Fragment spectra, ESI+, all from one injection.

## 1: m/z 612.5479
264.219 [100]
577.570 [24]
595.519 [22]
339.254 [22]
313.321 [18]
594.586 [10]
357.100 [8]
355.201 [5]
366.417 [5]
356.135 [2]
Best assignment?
Mass differences fit NH3 to 595.519. Candidate ion formulas, none certain: C39H70N3O2+ 0.49. RT = 61.3 min

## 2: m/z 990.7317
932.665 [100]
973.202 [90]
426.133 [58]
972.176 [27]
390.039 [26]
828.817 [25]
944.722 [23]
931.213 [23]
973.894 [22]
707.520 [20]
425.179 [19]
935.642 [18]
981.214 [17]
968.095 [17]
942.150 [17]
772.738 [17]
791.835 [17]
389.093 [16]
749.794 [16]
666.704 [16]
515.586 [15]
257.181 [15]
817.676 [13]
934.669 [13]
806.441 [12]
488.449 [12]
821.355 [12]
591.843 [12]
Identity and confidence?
Mass differences fit CH2O2 to 944.722, C4H8 to 934.669. RT = 61.7 min

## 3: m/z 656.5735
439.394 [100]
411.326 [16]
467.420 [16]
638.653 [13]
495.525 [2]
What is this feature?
Candidate ion formulas, none certain: C41H74N3O3+ 0.26. RT = 64.4 min

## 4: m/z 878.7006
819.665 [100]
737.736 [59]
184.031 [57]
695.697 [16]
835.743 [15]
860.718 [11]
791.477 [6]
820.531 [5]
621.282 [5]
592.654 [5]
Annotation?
C52H97NO7P+; most likely C52H96NO7P as [M+H]+. No structure assigned. A better scan would help confirm this. RT = 64.8 min.
Peaks:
- 819.665 C50H92O6P+
- 695.697 C48H89NO+•

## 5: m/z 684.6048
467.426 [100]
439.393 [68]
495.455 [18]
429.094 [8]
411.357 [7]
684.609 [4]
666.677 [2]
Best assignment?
Candidate ion formulas, none certain: C43H78N3O3+ 0.47. RT = 66.0 min

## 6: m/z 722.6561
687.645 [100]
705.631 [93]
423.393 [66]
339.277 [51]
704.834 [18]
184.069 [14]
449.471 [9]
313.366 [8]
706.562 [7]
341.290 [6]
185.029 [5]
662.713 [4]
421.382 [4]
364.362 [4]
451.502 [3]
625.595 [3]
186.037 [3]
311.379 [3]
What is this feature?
Mass differences fit NH3 to 705.631. Candidate ion formulas, none certain: C47H84N3O2+ 0.64. Assuming C47H84N3O2+: peaks explained: 705.631 C47H81N2O2+, 449.471 C31H61O+, 423.393 C26H51N2O2+. RT = 66.9 min

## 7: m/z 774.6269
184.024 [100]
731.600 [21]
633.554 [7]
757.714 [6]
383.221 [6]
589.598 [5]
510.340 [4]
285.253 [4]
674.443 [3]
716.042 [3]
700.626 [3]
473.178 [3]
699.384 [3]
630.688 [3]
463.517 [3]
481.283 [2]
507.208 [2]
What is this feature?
Tentative composition C44H87NO7P+. The selected precursor is its M+2 isotope peak. RT = 67.3 min

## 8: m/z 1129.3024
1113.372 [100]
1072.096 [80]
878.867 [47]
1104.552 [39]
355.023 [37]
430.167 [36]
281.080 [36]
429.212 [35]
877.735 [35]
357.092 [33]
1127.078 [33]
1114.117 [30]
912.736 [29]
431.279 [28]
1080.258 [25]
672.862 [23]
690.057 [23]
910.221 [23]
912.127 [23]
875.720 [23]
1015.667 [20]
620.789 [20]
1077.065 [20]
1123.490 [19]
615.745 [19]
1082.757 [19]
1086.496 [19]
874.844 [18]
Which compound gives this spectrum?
Tentative composition C52H57O28+. Some main peaks are unassigned, so the spectrum may be mixed. RT = 69.0 min

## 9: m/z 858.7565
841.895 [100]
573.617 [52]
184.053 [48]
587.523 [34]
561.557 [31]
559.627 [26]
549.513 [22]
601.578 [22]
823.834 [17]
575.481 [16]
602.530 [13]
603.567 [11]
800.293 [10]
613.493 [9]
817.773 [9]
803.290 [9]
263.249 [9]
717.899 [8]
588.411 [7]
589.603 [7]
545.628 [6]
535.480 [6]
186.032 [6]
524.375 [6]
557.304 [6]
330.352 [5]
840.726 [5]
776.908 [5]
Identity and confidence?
Tentative composition C54H100NO6+. RT = 69.4 min

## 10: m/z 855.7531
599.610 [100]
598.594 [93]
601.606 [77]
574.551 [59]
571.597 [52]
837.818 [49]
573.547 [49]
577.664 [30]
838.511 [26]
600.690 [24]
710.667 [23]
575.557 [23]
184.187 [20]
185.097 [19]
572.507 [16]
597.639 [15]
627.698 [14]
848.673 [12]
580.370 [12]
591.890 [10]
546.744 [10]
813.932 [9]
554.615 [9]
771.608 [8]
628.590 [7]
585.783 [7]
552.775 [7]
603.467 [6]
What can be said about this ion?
Tentative composition C51H100NO8+. The selected precursor is its M+1 isotope peak. RT = 70.7 min

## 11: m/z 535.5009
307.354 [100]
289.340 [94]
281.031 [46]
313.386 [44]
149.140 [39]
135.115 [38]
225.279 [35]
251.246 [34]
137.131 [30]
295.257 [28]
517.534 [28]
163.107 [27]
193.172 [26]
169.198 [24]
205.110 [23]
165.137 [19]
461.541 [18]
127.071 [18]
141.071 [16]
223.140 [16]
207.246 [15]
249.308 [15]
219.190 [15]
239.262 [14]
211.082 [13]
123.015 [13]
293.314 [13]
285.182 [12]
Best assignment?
Small ions: 163.107 C6H15N2O3+, 149.140 C5H17N4O+. RT = 70.9 min

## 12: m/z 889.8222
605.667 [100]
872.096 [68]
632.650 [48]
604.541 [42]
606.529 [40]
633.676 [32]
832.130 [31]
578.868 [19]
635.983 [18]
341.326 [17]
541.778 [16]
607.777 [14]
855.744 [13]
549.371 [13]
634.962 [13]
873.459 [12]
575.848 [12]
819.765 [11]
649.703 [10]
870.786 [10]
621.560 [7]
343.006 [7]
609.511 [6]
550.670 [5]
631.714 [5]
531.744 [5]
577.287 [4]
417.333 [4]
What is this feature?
Tentative composition C57H109O6+. A better scan would help confirm this. RT = 72.0 min

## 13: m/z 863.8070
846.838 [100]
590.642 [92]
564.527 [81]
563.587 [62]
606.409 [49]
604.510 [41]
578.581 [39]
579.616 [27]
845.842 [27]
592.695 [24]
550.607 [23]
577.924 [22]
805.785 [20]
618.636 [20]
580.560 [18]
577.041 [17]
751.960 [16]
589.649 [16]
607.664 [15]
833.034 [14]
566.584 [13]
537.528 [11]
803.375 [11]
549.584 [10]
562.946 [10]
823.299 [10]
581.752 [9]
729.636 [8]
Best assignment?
Tentative composition C55H107O6+. A better scan would help confirm this. RT = 72.1 min

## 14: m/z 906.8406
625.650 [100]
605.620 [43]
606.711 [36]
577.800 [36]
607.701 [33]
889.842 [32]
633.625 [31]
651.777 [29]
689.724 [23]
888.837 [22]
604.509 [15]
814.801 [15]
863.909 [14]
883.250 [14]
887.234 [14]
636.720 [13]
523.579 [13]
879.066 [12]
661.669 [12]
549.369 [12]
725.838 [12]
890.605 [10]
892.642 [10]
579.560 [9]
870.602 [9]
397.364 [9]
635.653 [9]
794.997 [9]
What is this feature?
Tentative composition C57H110NO6+. The selected precursor is its M+2 isotope peak. RT = 72.8 min

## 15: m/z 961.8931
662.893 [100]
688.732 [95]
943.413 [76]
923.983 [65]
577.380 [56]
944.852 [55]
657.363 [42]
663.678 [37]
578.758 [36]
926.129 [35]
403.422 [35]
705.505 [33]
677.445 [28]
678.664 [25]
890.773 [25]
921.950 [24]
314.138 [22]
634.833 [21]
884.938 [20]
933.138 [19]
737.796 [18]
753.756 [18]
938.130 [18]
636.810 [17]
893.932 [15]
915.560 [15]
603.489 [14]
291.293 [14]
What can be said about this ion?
Tentative composition C61H118NO6+. The selected precursor is its M+1 isotope peak. RT = 73.4 min

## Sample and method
Source: Homo sapiens
Mass spectrometer: LTQ Orbitrap Velos
Strain: Calu-3
Extract: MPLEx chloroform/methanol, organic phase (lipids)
Material: cultured lung cells, lipid extract
Method: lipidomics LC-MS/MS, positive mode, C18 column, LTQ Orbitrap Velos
Time: 48 h
Treatment: pandemic H1N1 influenza virus (Cal04)
Study: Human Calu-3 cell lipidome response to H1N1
